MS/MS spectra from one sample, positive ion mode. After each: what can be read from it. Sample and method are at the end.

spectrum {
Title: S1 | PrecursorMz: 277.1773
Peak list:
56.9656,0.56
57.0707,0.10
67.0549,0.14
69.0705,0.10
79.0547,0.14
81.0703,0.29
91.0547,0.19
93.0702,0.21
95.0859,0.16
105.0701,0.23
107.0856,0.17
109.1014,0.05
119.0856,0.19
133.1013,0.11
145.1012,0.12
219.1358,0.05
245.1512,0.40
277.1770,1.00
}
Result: Best ion formula, uncertain: C15H26NaO3+. Collision energy 27.5.
Fragment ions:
57.0707 C4H9+
67.0549 C5H7+
69.0705 C5H9+
79.0547 C6H7+
81.0703 C6H9+
91.0547 C7H7+
93.0702 C7H9+
95.0859 C7H11+
105.0701 C8H9+
107.0856 C8H11+
109.1014 C8H13+
119.0856 C9H11+
133.1013 C10H13+
145.1012 C11H13+
219.1358 C12H20NaO2+
245.1512 C14H22NaO2+
277.1770 C15H26NaO3+ precursor

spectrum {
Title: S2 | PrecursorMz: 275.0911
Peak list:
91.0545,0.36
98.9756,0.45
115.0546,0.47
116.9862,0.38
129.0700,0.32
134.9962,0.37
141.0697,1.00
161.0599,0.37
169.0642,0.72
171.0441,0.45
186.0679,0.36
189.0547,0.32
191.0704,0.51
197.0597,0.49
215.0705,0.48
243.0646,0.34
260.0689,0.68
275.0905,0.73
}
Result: Ion C15H15O5+, likely [M+H]+ of C15H14O5; structure open. Collision energy 27.5.
Fragment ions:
91.0545 C7H7+
115.0546 C9H7+
129.0700 C10H9+
141.0697 C11H9+
161.0599 C10H9O2+
169.0642 C12H9O+
171.0441 C11H7O2+
186.0679 C12H10O2+•
189.0547 C11H9O3+
191.0704 C11H11O3+
197.0597 C13H9O2+
215.0705 C13H11O3+
243.0646 C14H11O4+
260.0689 C14H12O5+•
275.0905 C15H15O5+ precursor

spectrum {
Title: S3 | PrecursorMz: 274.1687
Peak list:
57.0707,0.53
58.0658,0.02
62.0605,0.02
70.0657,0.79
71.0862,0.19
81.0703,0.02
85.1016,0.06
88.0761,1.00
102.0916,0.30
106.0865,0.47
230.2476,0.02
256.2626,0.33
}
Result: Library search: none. No formula scored well. Low-mass fragments fit 102.0916 C5H12NO+, 88.0761 C4H10NO+, 85.1016 C6H13+, 70.0657 C4H8N+. Possible markers: 70.0657 (proline immonium). Collision energy 27.5.

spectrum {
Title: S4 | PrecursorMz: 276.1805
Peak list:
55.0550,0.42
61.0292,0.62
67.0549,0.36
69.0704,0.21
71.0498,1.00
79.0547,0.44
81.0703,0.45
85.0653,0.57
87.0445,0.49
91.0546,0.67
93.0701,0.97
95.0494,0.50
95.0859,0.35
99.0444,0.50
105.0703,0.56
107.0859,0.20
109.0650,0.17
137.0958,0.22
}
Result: Ion C13H26NO5+, likely [M+NH4]+ of C13H22O5; structure open. Collision energy 27.5.
Fragment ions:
55.0550 C4H7+
61.0292 C2H5O2+
67.0549 C5H7+
69.0704 C5H9+
71.0498 C4H7O+
79.0547 C6H7+
81.0703 C6H9+
85.0653 C5H9O+
87.0445 C4H7O2+
91.0546 C7H7+
93.0701 C7H9+
95.0494 C6H7O+
95.0859 C7H11+
99.0444 C5H7O2+
105.0703 C8H9+
107.0859 C8H11+
109.0650 C7H9O+
137.0958 C9H13O+

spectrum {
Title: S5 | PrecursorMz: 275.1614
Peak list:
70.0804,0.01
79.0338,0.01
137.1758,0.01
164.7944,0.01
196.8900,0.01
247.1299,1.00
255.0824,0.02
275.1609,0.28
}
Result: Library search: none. No formula scored well. Mass differences fit C2H4 to 247.1299. Collision energy 27.5.

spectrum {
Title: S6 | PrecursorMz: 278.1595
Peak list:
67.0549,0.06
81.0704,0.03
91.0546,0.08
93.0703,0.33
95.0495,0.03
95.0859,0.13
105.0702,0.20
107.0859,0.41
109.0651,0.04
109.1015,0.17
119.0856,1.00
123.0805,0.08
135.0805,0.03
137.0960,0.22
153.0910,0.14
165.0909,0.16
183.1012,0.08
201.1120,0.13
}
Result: Best ion formula, uncertain: C12H24NO6+. Collision energy 27.5.
Fragment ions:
67.0549 C5H7+
91.0546 C7H7+
93.0703 C7H9+
95.0859 C7H11+
105.0702 C8H9+
107.0859 C8H11+
109.0651 C7H9O+
109.1015 C8H13+
119.0856 C9H11+
123.0805 C8H11O+
137.0960 C9H13O+
153.0910 C9H13O2+
165.0909 C10H13O2+
183.1012 C10H15O3+
201.1120 C10H17O4+

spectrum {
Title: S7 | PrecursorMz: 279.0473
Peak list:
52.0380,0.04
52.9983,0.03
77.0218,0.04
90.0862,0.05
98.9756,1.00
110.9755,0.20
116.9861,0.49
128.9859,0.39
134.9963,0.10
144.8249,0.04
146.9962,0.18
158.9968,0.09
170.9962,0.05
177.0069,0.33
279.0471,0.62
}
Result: Likely calcium adduct ion: CaC5H16N2O7Na+. Collision energy 27.5.

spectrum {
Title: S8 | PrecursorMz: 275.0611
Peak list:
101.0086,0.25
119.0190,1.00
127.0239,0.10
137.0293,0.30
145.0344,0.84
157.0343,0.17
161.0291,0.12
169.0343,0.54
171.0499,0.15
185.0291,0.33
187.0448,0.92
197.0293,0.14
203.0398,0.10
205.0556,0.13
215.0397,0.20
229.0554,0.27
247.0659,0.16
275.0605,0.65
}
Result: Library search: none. No formula scored well. Mass differences fit CO to 247.0659, CH2O2 to 229.0554, C2H4O2 to 215.0397. Collision energy 27.5.

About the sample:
Source given for the study: Illicium henryi
Acquired on: Q Exactive
Title: Reference metabolome of Illicium henryi, several tissues, redundant spectra removed
